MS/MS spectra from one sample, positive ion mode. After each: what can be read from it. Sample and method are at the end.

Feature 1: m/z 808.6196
- Major (above 10% of base peak): 448.391 [C25H55NO3P+], 361.281, 790.711
- Minor (below 10%): 765.668, 764.658, 420.354, 749.600, 667.698, 389.284
Call: The ion is C47H87NO7P+. Class: Glycerophospholipids. This scan alone may not settle the call. Retention 3826 s.

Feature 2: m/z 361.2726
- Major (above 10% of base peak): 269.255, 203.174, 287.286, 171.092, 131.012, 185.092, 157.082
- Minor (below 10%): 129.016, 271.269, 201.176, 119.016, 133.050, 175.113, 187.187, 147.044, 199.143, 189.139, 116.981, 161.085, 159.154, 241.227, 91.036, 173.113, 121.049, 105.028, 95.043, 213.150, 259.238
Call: Best ion formula, uncertain: C23H37O3+. Much of the strong signal is not assigned to this ion. Retention 3820 s.

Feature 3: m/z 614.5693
- Major (above 10% of base peak): 264.269 [C18H34N+], 551.595, 292.299, 392.392, 371.373
- Minor (below 10%): 558.420, 109.101 [C8H13+], 385.385, 121.102 [C9H13+], 327.318, 123.115, 447.796, 358.059, 582.675, 508.795, 193.117, 196.778, 151.139, 455.474, 276.003, 91.861, 535.266, 276.840
Call: The ion is C37H76NO5+. Class: Glycerolipids. This scan alone may not settle the call. Retention 3803 s.

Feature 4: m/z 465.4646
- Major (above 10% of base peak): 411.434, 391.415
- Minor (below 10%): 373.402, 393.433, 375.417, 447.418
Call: Best ion formula, uncertain: C31H61O2+. Another ion of the same compound would help confirm this. Retention 3766 s.

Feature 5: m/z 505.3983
- Major (above 10% of base peak): 109.101 [C8H13+], 95.085 [C7H11+], 97.101 [C7H13+], 123.117 [C9H15+], 455.460, 135.117 [C10H15+], 149.132 [C11H17+], 111.117 [C8H15+], 487.426, 137.133 [C10H17+], 107.085 [C8H11+], 121.101 [C9H13+], 151.149 [C11H19+], 283.317, 195.160, 133.101 [C10H13+], 163.148 [C12H19+], 191.182, 235.981, 147.117 [C11H15+], 125.133 [C9H17+], 164.888, 274.147, 239.245, 289.010, 423.317, 442.437, 335.183
Call: Best ion formula, uncertain: C30H53N2O4+. This scan alone may not settle the call. Retention 3758 s.

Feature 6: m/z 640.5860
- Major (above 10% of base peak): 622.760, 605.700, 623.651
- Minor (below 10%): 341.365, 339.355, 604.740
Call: Best ion formula, uncertain: C39H78NO5+. This scan alone may not settle the call. Much of the strong signal is not assigned to this ion. Retention 3815 s.

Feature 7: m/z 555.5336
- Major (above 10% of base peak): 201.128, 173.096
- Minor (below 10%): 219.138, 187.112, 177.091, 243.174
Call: Best ion formula, uncertain: C35H71O4+. This scan alone may not settle the call. Retention 3811 s.

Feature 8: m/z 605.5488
- Major (above 10% of base peak): 265.254 [C18H33O+], 341.328, 267.233 [C17H31O2+], 247.216, 321.313, 531.573, 293.291
- Minor (below 10%): 587.641, 135.041, 249.245, 149.067, 151.081, 165.135, 339.313, 137.067, 163.080, 349.340, 266.262, 239.201, 549.546, 323.340, 513.605, 586.661, 325.375, 179.205, 275.281, 177.100, 303.279
Call: Best ion formula, uncertain: C39H73O4+. Retention 3817 s.

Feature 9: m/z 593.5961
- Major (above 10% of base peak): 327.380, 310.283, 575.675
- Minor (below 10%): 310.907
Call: Best ion formula, uncertain: C38H77N2O2+. This scan alone may not settle the call. Much of the strong signal is not assigned to this ion. Retention 3770 s.

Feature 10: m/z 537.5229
- Major (above 10% of base peak): 537.526 [C35H69O3+ precursor], 239.237 [C16H31O+], 95.085 [C7H11+], 297.279 [C19H37O2+], 109.101 [C8H13+], 97.101 [C7H13+], 123.117 [C9H15+], 282.280, 257.248 [C16H33O2+], 111.117 [C8H15+], 99.117 [C7H15+], 137.133 [C10H17+]
- Minor (below 10%): 113.133 [C8H17+], 151.148 [C11H19+], 125.133 [C9H17+], 221.227 [C16H29+], 299.306, 240.241, 127.148 [C9H19+], 281.298, 165.164 [C12H21+], 141.164 [C10H21+], 298.283, 155.180 [C11H23+], 149.060, 281.052, 169.195 [C12H25+], 225.257 [C16H33+]
Call: Best ion formula, uncertain: C35H69O3+. Another ion of the same compound would help confirm this. Retention 3806 s.

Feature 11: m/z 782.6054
- Major (above 10% of base peak): 363.289 [C23H39O3+], 391.321 [C25H43O3+], 146.982, 599.500, 184.073 [C5H15NO4P+], 577.518 [C37H69O4+], 420.324 [C22H47NO4P+], 392.292 [C20H43NO4P+], 723.491, 322.347 [C22H44N+]
- Minor (below 10%): 95.085 [C7H11+], 264.269 [C18H34N+], 294.316 [C20H40N+], 109.101 [C8H13+], 121.101 [C9H13+], 93.070 [C7H9+], 265.272, 107.085 [C8H11+], 135.117 [C10H15+], 123.117, 393.336, 205.196, 337.274, 271.242, 173.133, 467.254, 149.133, 131.086
Call: Best ion formula, uncertain: C45H85NO7P+. Retention 3756 s.

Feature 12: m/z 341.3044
- Major (above 10% of base peak): 341.305 [C21H41O3+ precursor], 95.085 [C7H11+], 109.101 [C8H13+], 97.101 [C7H13+], 285.279 [C18H37O2+], 123.117 [C9H15+]
- Minor (below 10%): 111.117 [C8H15+], 121.101 [C9H13+], 135.117 [C10H15+], 122.104, 136.120, 103.075 [C5H11O2+], 137.132 [C10H17+], 96.089, 93.070 [C7H9+], 107.085 [C8H11+], 324.987, 98.104, 110.104, 149.133 [C11H17+], 267.270, 150.136, 108.088, 125.096 [C8H13O+], 209.078, 97.065 [C6H9O+], 111.080 [C7H11O+], 163.148 [C12H19+]
Call: A weak lead: MG 18:0, C21H42O4, [M+H-H2O]+. Retention 3827 s.

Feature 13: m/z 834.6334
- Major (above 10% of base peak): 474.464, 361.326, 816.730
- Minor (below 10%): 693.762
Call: The ion is C49H89NO7P+. This scan alone may not settle the call. Retention 3805 s.

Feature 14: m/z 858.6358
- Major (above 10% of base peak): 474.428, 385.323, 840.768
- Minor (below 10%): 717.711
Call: The ion is C51H89NO7P+. This scan alone may not settle the call. Retention 3785 s.

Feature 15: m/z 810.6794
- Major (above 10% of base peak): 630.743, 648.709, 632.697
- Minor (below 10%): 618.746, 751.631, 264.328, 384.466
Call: The ion is C48H92NO8+. This scan alone may not settle the call. Much of the strong signal is not assigned to this ion. Retention 3764 s.

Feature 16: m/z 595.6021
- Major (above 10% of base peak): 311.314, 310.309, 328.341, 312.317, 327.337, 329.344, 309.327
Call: Best ion formula, uncertain: C38H77N2O2+. What was isolated is the M+2 isotope of that ion. Retention 3774 s.

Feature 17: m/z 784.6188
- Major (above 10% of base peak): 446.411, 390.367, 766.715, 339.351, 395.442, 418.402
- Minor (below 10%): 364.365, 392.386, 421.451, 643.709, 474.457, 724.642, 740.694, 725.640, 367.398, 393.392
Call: [M+H]+ of PE O-40:3, C45H86NO7P. This scan alone may not settle the call. Retention 3791 s.

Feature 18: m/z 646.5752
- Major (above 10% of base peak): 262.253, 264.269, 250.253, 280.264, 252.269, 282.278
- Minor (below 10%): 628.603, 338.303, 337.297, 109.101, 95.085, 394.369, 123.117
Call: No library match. Tentative formulas, best first: C41H76NO4+ (score 0.88, explains 78%). Assuming C41H76NO4+: assigned ions: 282.278 C18H36NO+, 280.264 C18H34NO+, 264.269 C18H34N+, 262.253 C18H32N+, 252.269 C17H34N+, 250.253 C17H32N+. Retention 3788 s.

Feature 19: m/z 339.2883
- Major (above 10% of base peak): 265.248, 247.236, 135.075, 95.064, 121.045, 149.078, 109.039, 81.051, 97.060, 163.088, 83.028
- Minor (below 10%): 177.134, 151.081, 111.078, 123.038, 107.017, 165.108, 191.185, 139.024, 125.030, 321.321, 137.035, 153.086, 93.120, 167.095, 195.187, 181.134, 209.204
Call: Best ion formula, uncertain: C21H39O3+. This scan alone may not settle the call. Much of the strong signal is not assigned to this ion. Retention 3802 s.

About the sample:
Organism: Homo sapiens
MS platform: LTQ Orbitrap Velos
Study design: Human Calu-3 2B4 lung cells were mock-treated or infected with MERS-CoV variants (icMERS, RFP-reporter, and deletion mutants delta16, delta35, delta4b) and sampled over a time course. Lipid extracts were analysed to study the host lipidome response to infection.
Run details: method: lipidomics, positive mode; material: Calu-3 2B4 cells; time: 24 hours; treatment: MERS-CoV expressing RFP infection
Data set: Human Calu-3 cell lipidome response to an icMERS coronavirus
